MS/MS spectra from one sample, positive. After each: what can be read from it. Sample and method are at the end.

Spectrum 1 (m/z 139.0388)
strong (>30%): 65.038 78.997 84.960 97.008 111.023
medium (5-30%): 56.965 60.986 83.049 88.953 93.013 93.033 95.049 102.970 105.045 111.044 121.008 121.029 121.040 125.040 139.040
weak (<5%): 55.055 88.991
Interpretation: Best ion formula, uncertain: C7H7O3+. May be an in-source fragment. Some main peaks are unassigned, so the spectrum may be mixed. The spectrum may be mixed. Elutes at 0.2 min. Collision energy 60.

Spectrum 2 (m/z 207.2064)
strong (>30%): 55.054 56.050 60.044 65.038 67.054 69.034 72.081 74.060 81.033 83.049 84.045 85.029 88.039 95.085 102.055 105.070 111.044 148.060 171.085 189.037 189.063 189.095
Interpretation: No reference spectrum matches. No confident formula. Elutes at 0.5 min. Collision energy 60.

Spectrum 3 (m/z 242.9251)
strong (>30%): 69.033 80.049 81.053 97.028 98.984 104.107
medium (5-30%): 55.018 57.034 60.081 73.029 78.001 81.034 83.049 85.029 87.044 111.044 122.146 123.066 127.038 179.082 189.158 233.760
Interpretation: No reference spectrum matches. No confident formula. Elutes at 0.5 min. Collision energy 60.

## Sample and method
Mass spectrometer: Thermo Q Exactive Orbitrap
Study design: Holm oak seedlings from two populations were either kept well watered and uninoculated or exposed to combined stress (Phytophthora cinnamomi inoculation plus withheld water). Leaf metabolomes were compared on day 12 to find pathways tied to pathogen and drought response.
Run type: pooled QC
Method: positive mode
This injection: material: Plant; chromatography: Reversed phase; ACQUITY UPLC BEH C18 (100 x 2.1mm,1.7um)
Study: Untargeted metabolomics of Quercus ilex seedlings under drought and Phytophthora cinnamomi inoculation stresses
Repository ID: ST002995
